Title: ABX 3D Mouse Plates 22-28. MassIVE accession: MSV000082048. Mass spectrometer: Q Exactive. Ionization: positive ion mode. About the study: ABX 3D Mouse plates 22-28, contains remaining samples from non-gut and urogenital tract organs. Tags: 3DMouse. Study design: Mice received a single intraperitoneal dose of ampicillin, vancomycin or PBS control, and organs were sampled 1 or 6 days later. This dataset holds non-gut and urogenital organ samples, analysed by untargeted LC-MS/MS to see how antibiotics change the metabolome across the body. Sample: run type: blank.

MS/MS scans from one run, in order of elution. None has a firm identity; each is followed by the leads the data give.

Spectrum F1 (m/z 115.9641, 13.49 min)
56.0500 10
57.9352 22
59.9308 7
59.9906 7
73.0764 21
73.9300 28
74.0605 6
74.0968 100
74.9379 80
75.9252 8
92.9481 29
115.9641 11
Reads as inorganic or metal-containing ion.

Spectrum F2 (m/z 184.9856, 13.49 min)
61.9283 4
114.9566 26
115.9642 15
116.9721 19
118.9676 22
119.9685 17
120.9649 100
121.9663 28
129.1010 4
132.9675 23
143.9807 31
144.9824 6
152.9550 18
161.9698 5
Reads as inorganic or metal-containing ion.

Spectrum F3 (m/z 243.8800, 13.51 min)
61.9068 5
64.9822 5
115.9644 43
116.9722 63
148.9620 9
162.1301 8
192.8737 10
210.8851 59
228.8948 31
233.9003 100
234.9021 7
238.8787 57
Reads as inorganic or metal-containing ion.

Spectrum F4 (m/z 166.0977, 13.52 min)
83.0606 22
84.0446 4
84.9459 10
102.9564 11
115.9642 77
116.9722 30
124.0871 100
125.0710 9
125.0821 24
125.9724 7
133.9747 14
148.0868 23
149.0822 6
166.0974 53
Composition C8H12N3O+; not identified further. A better scan would help confirm this.

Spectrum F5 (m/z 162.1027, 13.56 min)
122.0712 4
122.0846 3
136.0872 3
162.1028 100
Likely formula C9H11N3 ([M+H]+, ion C9H12N3+).
Annotated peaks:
122.0712 = C6H8N3+ loss of C3H4
122.0846 = C7H10N2+•
136.0872 = C7H10N3+ loss of C2H2
162.1028 = C9H12N3+ (precursor)

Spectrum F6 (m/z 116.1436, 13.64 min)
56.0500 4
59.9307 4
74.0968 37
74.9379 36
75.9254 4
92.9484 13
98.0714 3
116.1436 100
Likely formula C7H17N ([M+H]+, ion C7H18N+).

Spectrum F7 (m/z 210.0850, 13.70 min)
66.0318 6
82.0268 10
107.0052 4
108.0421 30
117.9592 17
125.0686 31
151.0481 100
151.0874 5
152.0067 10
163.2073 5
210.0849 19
Ion formula probably C7H13N3NaO3+.
Annotated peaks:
66.0318 = C2H5NNa+
82.0268 = C2H5NNaO+
108.0421 = C4H7NNaO+
125.0686 = C4H10N2NaO+ loss of C3H3NO2
151.0481 = C5H8N2NaO2+ loss of C2H5NO
152.0067 = C3H3N3NaO3+ loss of C4H10
210.0849 = C7H13N3NaO3+ (precursor)
Candidates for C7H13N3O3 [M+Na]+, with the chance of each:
CC(=O)NC(=O)NC(C)NC(C)=O (in silico): 0.17
none of these: 0.83

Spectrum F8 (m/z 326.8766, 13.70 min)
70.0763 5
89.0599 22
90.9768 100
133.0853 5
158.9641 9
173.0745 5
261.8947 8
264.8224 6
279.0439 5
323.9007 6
Reads as inorganic or metal-containing ion.

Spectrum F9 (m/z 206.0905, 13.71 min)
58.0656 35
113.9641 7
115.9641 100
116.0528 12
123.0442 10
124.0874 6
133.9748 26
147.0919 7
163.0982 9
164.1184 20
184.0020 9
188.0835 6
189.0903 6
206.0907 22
No confident formula. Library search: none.

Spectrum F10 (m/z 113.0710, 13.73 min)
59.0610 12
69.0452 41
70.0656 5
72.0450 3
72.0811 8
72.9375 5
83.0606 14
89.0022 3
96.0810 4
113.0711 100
Likely formula C5H8N2O ([M+H]+, ion C5H9N2O+).
Annotated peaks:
59.0610 = C2H7N2+ loss of C3H2O
69.0452 = C3H5N2+ loss of C2H4O
70.0656 = C4H8N+ loss of HNCO
72.0450 = C3H6NO+ loss of C2H3N
83.0606 = C4H7N2+ loss of CH2O
113.0711 = C5H9N2O+ (precursor)

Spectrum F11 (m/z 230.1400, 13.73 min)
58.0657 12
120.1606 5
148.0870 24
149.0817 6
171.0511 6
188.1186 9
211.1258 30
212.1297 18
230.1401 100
Composition C12H16N5+; not identified further. A better scan would help confirm this.

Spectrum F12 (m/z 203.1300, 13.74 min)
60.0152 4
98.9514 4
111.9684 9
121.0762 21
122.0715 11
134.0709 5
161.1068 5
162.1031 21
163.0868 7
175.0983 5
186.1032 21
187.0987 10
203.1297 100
Ion formula probably C11H15N4+. A better scan would help confirm this.
Annotated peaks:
121.0762 = C7H9N2+ loss of C4H6N2
122.0715 = C6H8N3+ loss of C5H7N
134.0709 = C7H8N3+ loss of C4H7N
161.1068 = C10H13N2+ loss of CH2N2
162.1031 = C9H12N3+ loss of C2H3N
175.0983 = C9H11N4+ loss of C2H4
186.1032 = C11H12N3+ loss of NH3
187.0987 = C10H11N4+ loss of CH4
203.1297 = C11H15N4+ (precursor)

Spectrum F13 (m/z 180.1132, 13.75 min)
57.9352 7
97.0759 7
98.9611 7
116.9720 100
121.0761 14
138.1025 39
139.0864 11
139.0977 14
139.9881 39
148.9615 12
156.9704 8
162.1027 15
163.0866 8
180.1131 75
Ion formula probably C9H14N3O+.

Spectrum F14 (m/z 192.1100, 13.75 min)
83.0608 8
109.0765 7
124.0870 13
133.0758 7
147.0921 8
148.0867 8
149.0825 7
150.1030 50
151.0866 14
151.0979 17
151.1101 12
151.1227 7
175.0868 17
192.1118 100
No confident formula. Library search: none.

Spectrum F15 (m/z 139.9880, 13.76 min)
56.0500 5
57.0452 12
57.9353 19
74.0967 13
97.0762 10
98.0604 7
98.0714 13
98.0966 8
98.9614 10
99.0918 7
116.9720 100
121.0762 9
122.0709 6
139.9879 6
Reads as nickel adduct ion (NiC4H6N2+).

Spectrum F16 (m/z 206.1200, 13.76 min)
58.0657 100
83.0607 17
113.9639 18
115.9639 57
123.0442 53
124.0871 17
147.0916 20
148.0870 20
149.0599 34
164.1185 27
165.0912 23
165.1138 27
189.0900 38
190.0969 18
No confident formula. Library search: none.

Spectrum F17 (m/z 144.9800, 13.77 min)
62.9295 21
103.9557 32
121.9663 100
Reads as inorganic or metal-containing ion. A better scan would help confirm this.

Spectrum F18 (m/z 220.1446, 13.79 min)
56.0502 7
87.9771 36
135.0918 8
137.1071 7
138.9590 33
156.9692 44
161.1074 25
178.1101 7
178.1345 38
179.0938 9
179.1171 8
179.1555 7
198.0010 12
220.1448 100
Ion formula probably C12H18N3O+. A better scan would help confirm this.

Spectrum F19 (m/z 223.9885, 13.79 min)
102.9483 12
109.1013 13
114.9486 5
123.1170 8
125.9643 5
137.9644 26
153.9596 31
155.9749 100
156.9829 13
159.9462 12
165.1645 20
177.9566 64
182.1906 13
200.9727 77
Reads as inorganic or metal-containing ion.

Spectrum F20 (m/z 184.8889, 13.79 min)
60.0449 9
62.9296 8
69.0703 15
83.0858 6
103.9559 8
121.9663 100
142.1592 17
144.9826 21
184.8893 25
No confident formula. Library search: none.

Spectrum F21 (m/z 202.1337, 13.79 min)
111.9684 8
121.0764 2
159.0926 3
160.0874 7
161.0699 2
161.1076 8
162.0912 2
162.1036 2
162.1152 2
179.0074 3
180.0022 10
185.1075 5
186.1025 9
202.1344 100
Composition C12H16N3+; not identified further.
Annotated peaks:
121.0764 = C7H9N2+ loss of C5H7N
159.0926 = C10H11N2+ loss of C2H5N
160.0874 = C9H10N3+ loss of C3H6
161.1076 = C10H13N2+ loss of C2H3N
162.1036 = C9H12N3+ loss of C3H4
162.1152 = C10H14N2+•
185.1075 = C12H13N2+ loss of NH3
186.1025 = C11H12N3+ loss of CH4
202.1344 = C12H16N3+ (precursor)

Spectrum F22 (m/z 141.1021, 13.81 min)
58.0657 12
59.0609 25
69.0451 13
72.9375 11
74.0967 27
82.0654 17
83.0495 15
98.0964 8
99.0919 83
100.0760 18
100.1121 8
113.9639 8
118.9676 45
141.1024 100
Likely formula C7H12N2O ([M+H]+, ion C7H13N2O+).
Annotated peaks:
58.0657 = C3H8N+ loss of C4H5NO
59.0609 = C2H7N2+ loss of C5H6O
69.0451 = C3H5N2+ loss of C4H8O
74.0967 = C4H12N+ loss of C3HNO
82.0654 = C5H8N+ loss of C2H5NO
83.0495 = C5H7O+ loss of C2H6N2
98.0964 = C6H12N+ loss of HNCO
99.0919 = C5H11N2+ loss of C2H2O
100.0760 = C5H10NO+ loss of C2H3N
141.1024 = C7H13N2O+ (precursor)

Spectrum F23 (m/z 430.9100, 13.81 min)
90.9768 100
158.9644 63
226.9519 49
Reads as inorganic or metal-containing ion.

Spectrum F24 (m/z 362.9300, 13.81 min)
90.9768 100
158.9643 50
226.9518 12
Reads as salt cluster ion (C2H9O10SNa6+).

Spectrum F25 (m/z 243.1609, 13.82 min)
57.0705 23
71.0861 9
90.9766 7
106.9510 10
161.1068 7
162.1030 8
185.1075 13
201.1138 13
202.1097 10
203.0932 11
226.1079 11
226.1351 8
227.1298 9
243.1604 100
Ion formula probably C14H19N4+. Another ion of the same compound would help confirm this.
Annotated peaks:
57.0705 = C4H9+
71.0861 = C5H11+
161.1068 = C10H13N2+ loss of C4H6N2
162.1030 = C9H12N3+ loss of C5H7N
185.1075 = C12H13N2+ loss of C2H6N2
201.1138 = C11H13N4+ loss of C3H6
226.1351 = C14H16N3+ loss of NH3
227.1298 = C13H15N4+ loss of CH4
243.1604 = C14H19N4+ (precursor)

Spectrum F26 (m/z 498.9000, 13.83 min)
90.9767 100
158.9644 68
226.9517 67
Reads as salt cluster ion (C7H3O10F6Na6+).

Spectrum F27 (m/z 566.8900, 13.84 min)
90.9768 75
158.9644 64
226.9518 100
Reads as inorganic or metal-containing ion.

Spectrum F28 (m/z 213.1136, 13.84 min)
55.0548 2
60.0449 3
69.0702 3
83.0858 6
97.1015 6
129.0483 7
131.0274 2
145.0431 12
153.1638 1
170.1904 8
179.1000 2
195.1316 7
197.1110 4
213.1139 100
Ion formula probably C12H13N4+. Another ion of the same compound would help confirm this.

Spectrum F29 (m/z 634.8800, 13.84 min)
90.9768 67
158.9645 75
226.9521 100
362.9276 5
Reads as inorganic or metal-containing ion.
